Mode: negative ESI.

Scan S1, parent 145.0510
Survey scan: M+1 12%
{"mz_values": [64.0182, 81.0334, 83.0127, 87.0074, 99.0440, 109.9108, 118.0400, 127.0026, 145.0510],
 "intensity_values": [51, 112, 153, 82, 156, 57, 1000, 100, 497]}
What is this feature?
Neutral losses: HCN to 118.0400, CH2O2 to 99.0440, CH2O2 + H2O to 81.0334. Small ions: 118.0400 C6H4N3-, 99.0440 C5H7O2-, 87.0074 C3H3O3-, 83.0127 C4H3O2-, 81.0334 C5H5O-, 64.0182 C4H2N-. Retention time: 243 s. Energy setting: 35.

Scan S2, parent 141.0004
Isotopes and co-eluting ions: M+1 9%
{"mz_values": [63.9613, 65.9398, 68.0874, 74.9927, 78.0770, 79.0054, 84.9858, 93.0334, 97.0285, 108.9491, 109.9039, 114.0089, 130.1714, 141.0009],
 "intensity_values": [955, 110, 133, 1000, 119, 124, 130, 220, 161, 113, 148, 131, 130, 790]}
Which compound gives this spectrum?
Reads as inorganic or metal-containing ion. A better scan would help confirm this. Retention time: 231 s. Energy setting: 35.

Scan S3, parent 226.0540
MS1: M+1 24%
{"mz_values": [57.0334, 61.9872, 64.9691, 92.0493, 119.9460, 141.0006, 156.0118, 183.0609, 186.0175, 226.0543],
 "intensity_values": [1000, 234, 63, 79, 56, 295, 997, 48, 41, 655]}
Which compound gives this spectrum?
Small ions: 92.0493 C6H6N-, 57.0334 C3H5O-. Retention time: 232 s. Energy setting: 35.

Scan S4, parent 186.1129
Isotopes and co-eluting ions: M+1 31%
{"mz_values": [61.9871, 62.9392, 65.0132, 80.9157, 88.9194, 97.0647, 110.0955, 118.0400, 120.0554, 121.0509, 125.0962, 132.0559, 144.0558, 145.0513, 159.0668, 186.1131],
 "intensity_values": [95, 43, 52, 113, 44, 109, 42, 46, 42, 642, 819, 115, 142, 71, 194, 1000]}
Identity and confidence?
Small ions: 125.0962 C8H13O-, 97.0647 C6H9O-. Retention time: 232 s. Energy setting: 35.

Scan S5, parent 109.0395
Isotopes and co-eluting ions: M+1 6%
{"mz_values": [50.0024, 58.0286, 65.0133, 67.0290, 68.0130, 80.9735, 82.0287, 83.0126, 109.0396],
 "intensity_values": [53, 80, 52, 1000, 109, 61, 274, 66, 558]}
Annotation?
Neutral losses: HCN to 82.0287, C2H2O to 67.0290. Small ions: 82.0287 C4H4NO-, 68.0130 C3H2NO-, 67.0290 C3H3N2-. Retention time: 244 s. Energy setting: 35.

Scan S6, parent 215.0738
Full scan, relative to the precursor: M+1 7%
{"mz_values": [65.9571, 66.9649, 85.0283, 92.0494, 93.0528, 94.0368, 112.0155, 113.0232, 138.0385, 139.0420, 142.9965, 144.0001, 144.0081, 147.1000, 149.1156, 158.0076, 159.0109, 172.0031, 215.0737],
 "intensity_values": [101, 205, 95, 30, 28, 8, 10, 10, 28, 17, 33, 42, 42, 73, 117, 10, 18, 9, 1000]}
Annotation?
Small ions: 85.0283 C4H5O2-. Retention time: 240 s. Energy setting: 35.

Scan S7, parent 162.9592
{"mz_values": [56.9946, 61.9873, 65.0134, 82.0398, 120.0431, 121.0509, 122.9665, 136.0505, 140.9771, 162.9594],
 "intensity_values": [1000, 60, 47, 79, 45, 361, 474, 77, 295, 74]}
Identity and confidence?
No annotation. Retention time: 248 s. Energy setting: 35.

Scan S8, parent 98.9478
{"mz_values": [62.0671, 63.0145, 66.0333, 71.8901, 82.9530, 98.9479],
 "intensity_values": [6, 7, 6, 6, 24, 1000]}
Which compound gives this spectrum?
Reads as inorganic or metal-containing ion. A better scan would help confirm this. Retention time: 243 s. Energy setting: 35.

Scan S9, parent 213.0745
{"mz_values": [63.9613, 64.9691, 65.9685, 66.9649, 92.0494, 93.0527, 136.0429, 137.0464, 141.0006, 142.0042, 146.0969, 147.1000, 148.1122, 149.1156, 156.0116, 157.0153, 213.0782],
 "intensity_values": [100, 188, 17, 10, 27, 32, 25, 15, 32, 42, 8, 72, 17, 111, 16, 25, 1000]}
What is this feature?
Small ions: 92.0494 C6H6N-. The spectrum may be mixed. Retention time: 241 s. Energy setting: 35.

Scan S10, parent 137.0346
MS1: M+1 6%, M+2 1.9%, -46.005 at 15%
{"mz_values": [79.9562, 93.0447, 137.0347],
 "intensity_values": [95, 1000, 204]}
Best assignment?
Neutral losses: CO2 to 93.0447. Small ions: 93.0447 C5H5N2-. Retention time: 247 s. Energy setting: 35.

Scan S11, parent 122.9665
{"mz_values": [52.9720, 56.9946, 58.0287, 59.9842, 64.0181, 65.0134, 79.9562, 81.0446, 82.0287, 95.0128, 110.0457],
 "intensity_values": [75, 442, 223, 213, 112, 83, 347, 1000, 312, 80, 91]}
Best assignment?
Unassigned. Retention time: 230 s. Energy setting: 35.

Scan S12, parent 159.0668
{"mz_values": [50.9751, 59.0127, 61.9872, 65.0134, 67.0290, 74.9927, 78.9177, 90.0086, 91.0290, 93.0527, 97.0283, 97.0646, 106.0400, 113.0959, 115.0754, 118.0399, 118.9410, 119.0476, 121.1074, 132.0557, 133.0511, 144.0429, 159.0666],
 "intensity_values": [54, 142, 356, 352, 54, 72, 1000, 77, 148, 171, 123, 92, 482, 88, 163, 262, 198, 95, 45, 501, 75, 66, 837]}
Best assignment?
Ion formula C8H7N4-; adduct and structure open. Retention time: 249 s. Energy setting: 35.

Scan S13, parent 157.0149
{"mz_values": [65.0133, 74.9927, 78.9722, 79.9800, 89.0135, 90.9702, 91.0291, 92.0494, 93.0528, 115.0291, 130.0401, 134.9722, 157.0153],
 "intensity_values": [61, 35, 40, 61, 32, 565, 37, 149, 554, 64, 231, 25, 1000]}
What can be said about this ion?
Small ions: 92.0494 C6H6N-, 91.0291 C5H3N2-. The spectrum may be mixed. Retention time: 246 s. Energy setting: 35.

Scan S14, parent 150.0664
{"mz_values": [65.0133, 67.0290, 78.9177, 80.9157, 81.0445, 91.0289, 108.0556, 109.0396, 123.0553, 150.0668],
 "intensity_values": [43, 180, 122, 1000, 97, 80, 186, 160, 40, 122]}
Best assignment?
Ion formula probably C7H8N3O-. Some main peaks are unassigned, so the spectrum may be mixed. Retention time: 249 s. Energy setting: 35.

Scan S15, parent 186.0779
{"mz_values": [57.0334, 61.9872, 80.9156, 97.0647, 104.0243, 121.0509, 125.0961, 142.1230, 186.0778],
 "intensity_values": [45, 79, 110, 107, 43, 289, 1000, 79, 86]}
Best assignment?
Ion formula C9H8N5-; adduct and structure open. A better scan would help confirm this. The spectrum may be mixed. Retention time: 238 s. Energy setting: 35.

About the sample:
MS platform: Q Exactive
Treatment: 13C7,15N-labelled homarine
Latitude and longitude as deposited: 48.15 N, 123.01 W
Setting: Puget Sound seawater, 8 m depth, summer
Material: marine particulate matter on filter
Time: 6 hours
Method: HILIC negative mode DDA
Dose: 90 nM
Project: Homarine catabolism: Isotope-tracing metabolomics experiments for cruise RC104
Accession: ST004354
